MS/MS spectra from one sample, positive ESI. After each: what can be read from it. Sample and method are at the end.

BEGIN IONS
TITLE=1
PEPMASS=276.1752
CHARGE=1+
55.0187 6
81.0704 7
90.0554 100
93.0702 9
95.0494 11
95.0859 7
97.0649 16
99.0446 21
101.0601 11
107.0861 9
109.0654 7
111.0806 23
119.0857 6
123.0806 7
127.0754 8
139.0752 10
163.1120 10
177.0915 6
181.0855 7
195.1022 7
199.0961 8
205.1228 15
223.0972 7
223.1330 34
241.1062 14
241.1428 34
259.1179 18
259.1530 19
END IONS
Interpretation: Small ions: 119.0857 C9H11+, 95.0859 C7H11+, 93.0702 C7H9+, 90.0554 C3H8NO2+, 81.0704 C6H9+, 55.0187 C3H3O+. Formula: undetermined. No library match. Retention 2.5 min.

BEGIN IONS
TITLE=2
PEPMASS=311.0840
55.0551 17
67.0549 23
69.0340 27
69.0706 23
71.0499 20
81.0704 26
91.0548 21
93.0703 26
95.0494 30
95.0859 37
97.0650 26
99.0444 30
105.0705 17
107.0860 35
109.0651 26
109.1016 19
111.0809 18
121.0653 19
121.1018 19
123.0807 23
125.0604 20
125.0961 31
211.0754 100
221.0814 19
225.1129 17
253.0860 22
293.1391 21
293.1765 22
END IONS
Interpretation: Tentative composition C12H15N4O4S+. This scan alone may not settle the call. Confidence 0.60. Retention 2.5 min.
Peak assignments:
  55.0551: C4H7+
  67.0549: C5H7+
  69.0340: C4H5O+
  69.0706: C5H9+
  71.0499: C4H7O+
  81.0704: C6H9+
  91.0548: C7H7+
  93.0703: C7H9+
  95.0494: C6H7O+
  95.0859: C7H11+
  97.0650: C6H9O+
  99.0444: C5H7O2+
  105.0705: C8H9+
  107.0860: C8H11+
  109.0651: C7H9O+
  109.1016: C8H13+
  111.0809: C7H11O+
  121.0653: C8H9O+
  121.1018: C9H13+
  123.0807: C8H11O+
  125.0604: C7H9O2+
  125.0961: C8H13O+

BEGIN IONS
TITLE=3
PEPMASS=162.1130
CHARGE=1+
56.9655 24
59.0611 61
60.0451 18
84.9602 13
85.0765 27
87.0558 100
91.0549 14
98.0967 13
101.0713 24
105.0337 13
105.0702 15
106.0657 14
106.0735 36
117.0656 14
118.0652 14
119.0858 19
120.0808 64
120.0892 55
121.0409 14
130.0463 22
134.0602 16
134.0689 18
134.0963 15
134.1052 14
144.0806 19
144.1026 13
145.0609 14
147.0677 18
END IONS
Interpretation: Tentative composition C7H16NO3+. Some main peaks are unassigned, so the spectrum may be mixed. Retention 2.5 min.

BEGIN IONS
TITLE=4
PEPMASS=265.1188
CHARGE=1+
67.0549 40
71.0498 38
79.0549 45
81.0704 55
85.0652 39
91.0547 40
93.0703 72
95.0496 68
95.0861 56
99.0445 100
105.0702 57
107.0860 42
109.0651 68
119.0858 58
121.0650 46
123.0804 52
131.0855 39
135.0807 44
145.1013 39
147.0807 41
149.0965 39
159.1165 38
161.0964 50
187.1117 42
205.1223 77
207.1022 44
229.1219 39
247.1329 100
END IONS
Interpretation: Ion formula C13H17N2O4+; adduct and structure open. This scan alone may not settle the call. Confidence 0.98. Retention 2.5 min.
Peak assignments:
  67.0549: C5H7+
  71.0498: C4H7O+
  79.0549: C6H7+
  81.0704: C6H9+
  85.0652: C5H9O+
  91.0547: C7H7+
  93.0703: C7H9+
  95.0496: C6H7O+
  95.0861: C7H11+
  99.0445: C5H7O2+
  105.0702: C8H9+
  107.0860: C8H11+
  109.0651: C7H9O+
  119.0858: C9H11+
  121.0650: C8H9O+
  123.0804: C8H11O+
  131.0855: C10H11+
  135.0807: C9H11O+
  145.1013: C11H13+
  147.0807: C10H11O+
  149.0965: C10H13O+
  159.1165: C12H15+
  161.0964: C11H13O+
  207.1022: C12H15O3+

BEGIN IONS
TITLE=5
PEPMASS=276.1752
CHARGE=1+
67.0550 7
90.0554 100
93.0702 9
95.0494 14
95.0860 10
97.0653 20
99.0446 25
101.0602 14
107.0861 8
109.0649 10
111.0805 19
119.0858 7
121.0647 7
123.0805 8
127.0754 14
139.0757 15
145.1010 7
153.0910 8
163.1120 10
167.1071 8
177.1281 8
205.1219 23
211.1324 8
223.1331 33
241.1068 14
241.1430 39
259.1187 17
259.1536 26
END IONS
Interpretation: Small ions: 145.1010 C11H13+, 119.0858 C9H11+, 95.0860 C7H11+, 93.0702 C7H9+, 90.0554 C3H8NO2+, 67.0550 C5H7+. Formula: undetermined. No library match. Retention 2.5 min.

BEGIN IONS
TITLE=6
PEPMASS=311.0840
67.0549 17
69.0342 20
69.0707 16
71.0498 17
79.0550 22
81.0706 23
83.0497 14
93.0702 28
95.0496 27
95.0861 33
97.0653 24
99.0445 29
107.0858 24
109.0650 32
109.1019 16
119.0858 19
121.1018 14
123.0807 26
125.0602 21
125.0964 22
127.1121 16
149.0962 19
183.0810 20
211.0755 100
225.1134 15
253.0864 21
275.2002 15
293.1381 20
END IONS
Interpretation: Tentative composition C12H15N4O4S+. This scan alone may not settle the call. Confidence 0.66. Retention 2.5 min.
Peak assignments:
  67.0549: C5H7+
  69.0342: C4H5O+
  69.0707: C5H9+
  71.0498: C4H7O+
  79.0550: C6H7+
  81.0706: C6H9+
  83.0497: C5H7O+
  93.0702: C7H9+
  95.0496: C6H7O+
  95.0861: C7H11+
  97.0653: C6H9O+
  99.0445: C5H7O2+
  107.0858: C8H11+
  109.0650: C7H9O+
  109.1019: C8H13+
  119.0858: C9H11+
  121.1018: C9H13+
  123.0807: C8H11O+
  125.0602: C7H9O2+
  125.0964: C8H13O+
  149.0962: C10H13O+
  253.0864: C11H15N3O2S+•

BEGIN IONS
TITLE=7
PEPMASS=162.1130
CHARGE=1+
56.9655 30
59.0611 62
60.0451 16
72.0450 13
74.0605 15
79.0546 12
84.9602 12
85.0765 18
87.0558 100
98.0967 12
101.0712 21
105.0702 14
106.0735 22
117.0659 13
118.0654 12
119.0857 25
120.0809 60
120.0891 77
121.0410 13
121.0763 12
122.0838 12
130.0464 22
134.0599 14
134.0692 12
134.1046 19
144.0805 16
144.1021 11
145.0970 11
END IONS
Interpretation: Tentative composition C7H16NO3+. Some main peaks are unassigned, so the spectrum may be mixed. Retention 2.5 min.

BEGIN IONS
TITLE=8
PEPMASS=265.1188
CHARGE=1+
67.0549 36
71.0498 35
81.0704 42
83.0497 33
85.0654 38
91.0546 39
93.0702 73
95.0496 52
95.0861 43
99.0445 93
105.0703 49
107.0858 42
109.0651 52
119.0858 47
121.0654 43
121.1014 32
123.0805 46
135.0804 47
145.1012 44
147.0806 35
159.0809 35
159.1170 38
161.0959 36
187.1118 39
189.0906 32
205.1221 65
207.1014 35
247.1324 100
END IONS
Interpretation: Ion formula C13H17N2O4+; adduct and structure open. This scan alone may not settle the call. Confidence 0.98. Retention 2.5 min.
Peak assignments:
  67.0549: C5H7+
  71.0498: C4H7O+
  81.0704: C6H9+
  83.0497: C5H7O+
  85.0654: C5H9O+
  91.0546: C7H7+
  93.0702: C7H9+
  95.0496: C6H7O+
  95.0861: C7H11+
  99.0445: C5H7O2+
  105.0703: C8H9+
  107.0858: C8H11+
  109.0651: C7H9O+
  119.0858: C9H11+
  121.0654: C8H9O+
  121.1014: C9H13+
  123.0805: C8H11O+
  135.0804: C9H11O+
  145.1012: C11H13+
  147.0806: C10H11O+
  159.0809: C11H11O+
  159.1170: C12H15+
  161.0959: C11H13O+
  189.0906: C12H13O2+
  207.1014: C12H15O3+

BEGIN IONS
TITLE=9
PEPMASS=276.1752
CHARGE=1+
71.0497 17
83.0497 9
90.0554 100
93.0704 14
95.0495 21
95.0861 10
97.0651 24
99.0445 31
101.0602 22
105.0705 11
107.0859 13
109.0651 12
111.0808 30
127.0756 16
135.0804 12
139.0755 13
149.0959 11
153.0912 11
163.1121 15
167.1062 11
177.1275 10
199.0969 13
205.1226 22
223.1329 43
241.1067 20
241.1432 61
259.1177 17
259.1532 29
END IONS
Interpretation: Small ions: 105.0705 C8H9+, 95.0861 C7H11+, 93.0704 C7H9+, 90.0554 C3H8NO2+, 83.0497 C5H7O+, 71.0497 C4H7O+. Formula: undetermined. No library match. Retention 2.5 min.

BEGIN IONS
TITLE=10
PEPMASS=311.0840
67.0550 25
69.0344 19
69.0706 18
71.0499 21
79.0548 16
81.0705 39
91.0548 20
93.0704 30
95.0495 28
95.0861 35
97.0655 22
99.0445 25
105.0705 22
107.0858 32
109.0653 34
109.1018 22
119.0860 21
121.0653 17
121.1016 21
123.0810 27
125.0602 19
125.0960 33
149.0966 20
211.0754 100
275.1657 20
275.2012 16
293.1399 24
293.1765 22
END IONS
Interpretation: Tentative composition C12H15N4O4S+. This scan alone may not settle the call. Confidence 0.57. Retention 2.5 min.
Peak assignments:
  67.0550: C5H7+
  69.0344: C4H5O+
  69.0706: C5H9+
  71.0499: C4H7O+
  79.0548: C6H7+
  81.0705: C6H9+
  91.0548: C7H7+
  93.0704: C7H9+
  95.0495: C6H7O+
  95.0861: C7H11+
  97.0655: C6H9O+
  99.0445: C5H7O2+
  105.0705: C8H9+
  107.0858: C8H11+
  109.0653: C7H9O+
  109.1018: C8H13+
  119.0860: C9H11+
  121.0653: C8H9O+
  121.1016: C9H13+
  123.0810: C8H11O+
  125.0602: C7H9O2+
  125.0960: C8H13O+
  149.0966: C10H13O+

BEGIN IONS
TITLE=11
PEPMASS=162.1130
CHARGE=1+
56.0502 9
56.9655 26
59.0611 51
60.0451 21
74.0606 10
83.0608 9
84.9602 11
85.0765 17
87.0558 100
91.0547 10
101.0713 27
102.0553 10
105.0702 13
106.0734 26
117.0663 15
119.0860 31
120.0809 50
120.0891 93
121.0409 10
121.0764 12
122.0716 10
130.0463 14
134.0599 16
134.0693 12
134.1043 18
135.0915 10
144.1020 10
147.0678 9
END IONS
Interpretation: Tentative composition C7H16NO3+. Some main peaks are unassigned, so the spectrum may be mixed. Retention 2.5 min.

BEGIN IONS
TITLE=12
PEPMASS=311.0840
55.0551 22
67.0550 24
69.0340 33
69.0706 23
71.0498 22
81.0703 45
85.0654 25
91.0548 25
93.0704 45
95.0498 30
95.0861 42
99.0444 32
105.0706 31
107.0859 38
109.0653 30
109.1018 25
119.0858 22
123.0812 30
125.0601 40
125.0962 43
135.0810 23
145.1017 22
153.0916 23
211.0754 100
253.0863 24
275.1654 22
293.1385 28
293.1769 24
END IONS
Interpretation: Tentative composition C12H15N4O4S+. This scan alone may not settle the call. Confidence 0.61. Retention 2.5 min.
Peak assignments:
  55.0551: C4H7+
  67.0550: C5H7+
  69.0340: C4H5O+
  69.0706: C5H9+
  71.0498: C4H7O+
  81.0703: C6H9+
  85.0654: C5H9O+
  91.0548: C7H7+
  93.0704: C7H9+
  95.0498: C6H7O+
  95.0861: C7H11+
  99.0444: C5H7O2+
  105.0706: C8H9+
  107.0859: C8H11+
  109.0653: C7H9O+
  109.1018: C8H13+
  119.0858: C9H11+
  123.0812: C8H11O+
  125.0601: C7H9O2+
  125.0962: C8H13O+
  135.0810: C9H11O+
  153.0916: C9H13O2+
  253.0863: C11H15N3O2S+•

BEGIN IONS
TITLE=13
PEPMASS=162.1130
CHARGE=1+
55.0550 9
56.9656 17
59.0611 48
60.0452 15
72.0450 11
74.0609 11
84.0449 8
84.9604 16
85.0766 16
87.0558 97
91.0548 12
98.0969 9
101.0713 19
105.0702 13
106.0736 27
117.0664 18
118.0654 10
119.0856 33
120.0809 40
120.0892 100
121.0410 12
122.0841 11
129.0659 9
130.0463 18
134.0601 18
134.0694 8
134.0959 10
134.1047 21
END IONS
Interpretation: Tentative composition C7H16NO3+. Some main peaks are unassigned, so the spectrum may be mixed. Retention 2.5 min.

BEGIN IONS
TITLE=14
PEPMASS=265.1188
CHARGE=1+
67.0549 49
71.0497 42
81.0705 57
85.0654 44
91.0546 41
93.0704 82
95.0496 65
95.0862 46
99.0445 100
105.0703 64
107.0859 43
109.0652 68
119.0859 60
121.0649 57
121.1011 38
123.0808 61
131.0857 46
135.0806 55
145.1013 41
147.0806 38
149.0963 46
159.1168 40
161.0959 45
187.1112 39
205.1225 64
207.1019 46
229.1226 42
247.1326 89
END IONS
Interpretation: Likely Phenylacetylglutamine, NC(=O)CCC(NC(=O)Cc1ccccc1)C(=O)O (C13H16N2O4, [M+H]+). Likely class: Carboxylic acids and derivatives. This scan alone may not settle the call. Confidence 0.74. Retention 2.5 min.
Ranked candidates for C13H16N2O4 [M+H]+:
  74% Phenylacetylglutamine, NC(=O)CCC(NC(=O)Cc1ccccc1)C(=O)O
  26% something else
Peak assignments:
  67.0549: C5H7+
  71.0497: C4H7O+
  81.0705: C6H9+
  85.0654: C5H9O+
  91.0546: C7H7+ benzyl/tropylium
  93.0704: C7H9+ (piece *Cc1ccccc1)
  95.0496: C6H7O+
  95.0862: C7H11+
  99.0445: C5H7O2+
  105.0703: C8H9+
  107.0859: C8H11+
  109.0652: C7H9O+
  119.0859: C9H11+
  121.0649: C8H9O+ (piece *C(=O)Cc1ccccc1)
  121.1011: C9H13+
  123.0808: C8H11O+
  131.0857: C10H11+
  135.0806: C9H11O+
  145.1013: C11H13+
  147.0806: C10H11O+
  149.0963: C10H13O+
  159.1168: C12H15+
  161.0959: C11H13O+
  207.1019: C12H15O3+

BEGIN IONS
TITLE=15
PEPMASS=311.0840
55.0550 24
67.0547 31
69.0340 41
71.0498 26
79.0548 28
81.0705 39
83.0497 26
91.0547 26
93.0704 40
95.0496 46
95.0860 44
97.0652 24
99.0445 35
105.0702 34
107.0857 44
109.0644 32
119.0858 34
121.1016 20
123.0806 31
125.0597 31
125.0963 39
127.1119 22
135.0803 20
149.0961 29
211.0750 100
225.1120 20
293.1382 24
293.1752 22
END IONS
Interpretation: Tentative composition C12H15N4O4S+. This scan alone may not settle the call. Confidence 0.55. Retention 2.5 min.
Peak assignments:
  55.0550: C4H7+
  67.0547: C5H7+
  69.0340: C4H5O+
  71.0498: C4H7O+
  79.0548: C6H7+
  81.0705: C6H9+
  83.0497: C5H7O+
  91.0547: C7H7+
  93.0704: C7H9+
  95.0496: C6H7O+
  95.0860: C7H11+
  97.0652: C6H9O+
  99.0445: C5H7O2+
  105.0702: C8H9+
  107.0857: C8H11+
  109.0644: C7H9O+
  119.0858: C9H11+
  121.1016: C9H13+
  123.0806: C8H11O+
  125.0597: C7H9O2+
  125.0963: C8H13O+
  135.0803: C9H11O+
  149.0961: C10H13O+
  225.1120: C10H15N3O3+•

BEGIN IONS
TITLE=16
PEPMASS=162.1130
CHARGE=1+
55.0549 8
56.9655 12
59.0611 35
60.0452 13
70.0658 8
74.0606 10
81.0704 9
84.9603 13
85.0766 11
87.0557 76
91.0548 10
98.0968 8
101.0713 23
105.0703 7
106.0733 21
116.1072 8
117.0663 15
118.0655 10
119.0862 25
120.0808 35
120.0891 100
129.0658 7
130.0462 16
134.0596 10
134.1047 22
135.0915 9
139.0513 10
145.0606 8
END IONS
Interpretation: Tentative composition C7H16NO3+. Some main peaks are unassigned, so the spectrum may be mixed. Retention 2.5 min.

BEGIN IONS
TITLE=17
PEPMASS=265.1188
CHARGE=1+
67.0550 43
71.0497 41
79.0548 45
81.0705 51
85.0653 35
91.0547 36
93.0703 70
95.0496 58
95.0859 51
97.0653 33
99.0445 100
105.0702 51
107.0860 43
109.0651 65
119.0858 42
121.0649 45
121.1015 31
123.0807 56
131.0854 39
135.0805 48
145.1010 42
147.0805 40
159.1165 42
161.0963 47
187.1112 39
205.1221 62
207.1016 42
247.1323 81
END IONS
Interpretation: Likely Phenylacetylglutamine, NC(=O)CCC(NC(=O)Cc1ccccc1)C(=O)O (C13H16N2O4, [M+H]+). Likely class: Carboxylic acids and derivatives. This scan alone may not settle the call. Confidence 0.74. Retention 2.5 min.
Ranked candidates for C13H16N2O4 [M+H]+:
  74% Phenylacetylglutamine, NC(=O)CCC(NC(=O)Cc1ccccc1)C(=O)O
  3% NC(=O)CCC(NC(=O)C=CC1C=CC=C1)C(=O)O (in silico)
  23% something else
Peak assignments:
  67.0550: C5H7+
  71.0497: C4H7O+
  79.0548: C6H7+ (piece *c1ccccc1)
  81.0705: C6H9+
  85.0653: C5H9O+
  91.0547: C7H7+ benzyl/tropylium
  93.0703: C7H9+ (piece *Cc1ccccc1)
  95.0496: C6H7O+
  95.0859: C7H11+
  97.0653: C6H9O+
  99.0445: C5H7O2+
  105.0702: C8H9+
  107.0860: C8H11+
  109.0651: C7H9O+
  119.0858: C9H11+
  121.0649: C8H9O+ (piece *C(=O)Cc1ccccc1)
  121.1015: C9H13+
  123.0807: C8H11O+
  131.0854: C10H11+
  135.0805: C9H11O+
  145.1010: C11H13+
  147.0805: C10H11O+
  159.1165: C12H15+
  161.0963: C11H13O+
  207.1016: C12H15O3+

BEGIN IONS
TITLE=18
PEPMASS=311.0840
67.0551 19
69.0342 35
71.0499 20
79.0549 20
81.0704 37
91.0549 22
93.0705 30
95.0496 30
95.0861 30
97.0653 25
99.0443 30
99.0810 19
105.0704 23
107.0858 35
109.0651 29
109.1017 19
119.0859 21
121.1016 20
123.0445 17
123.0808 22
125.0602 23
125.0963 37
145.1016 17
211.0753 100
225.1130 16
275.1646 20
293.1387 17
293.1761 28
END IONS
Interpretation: Small ions: 145.1016 C11H13+, 119.0859 C9H11+, 109.1017 C8H13+, 107.0858 C8H11+, 105.0704 C8H9+, 95.0861 C7H11+, 93.0705 C7H9+, 91.0549 C7H7+, 81.0704 C6H9+, 79.0549 C6H7+, 71.0499 C4H7O+, 69.0342 C4H5O+, 67.0551 C5H7+. Ranked ion formulas (unconfirmed): C18H16O3P+ 0.48; C19H16ClO2+ 0.41. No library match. Retention 2.5 min.

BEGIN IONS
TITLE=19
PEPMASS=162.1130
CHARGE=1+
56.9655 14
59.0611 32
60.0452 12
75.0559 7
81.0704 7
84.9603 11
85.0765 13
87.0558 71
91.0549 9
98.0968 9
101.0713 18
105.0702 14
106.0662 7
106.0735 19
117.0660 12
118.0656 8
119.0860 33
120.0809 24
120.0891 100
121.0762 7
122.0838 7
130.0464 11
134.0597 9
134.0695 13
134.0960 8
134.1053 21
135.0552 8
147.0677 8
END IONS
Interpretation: Tentative composition C7H16NO3+. Some main peaks are unassigned, so the spectrum may be mixed. Retention 2.5 min.

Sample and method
Source given for the study: chemicals
Acquired on: Q Exactive Plus
Material: phenylacetyl L-glutamine
Setting: Bench surface
Dose: 0.1 uM
Time: 45 min
Dataset: Swabbing Project Massive Documents data
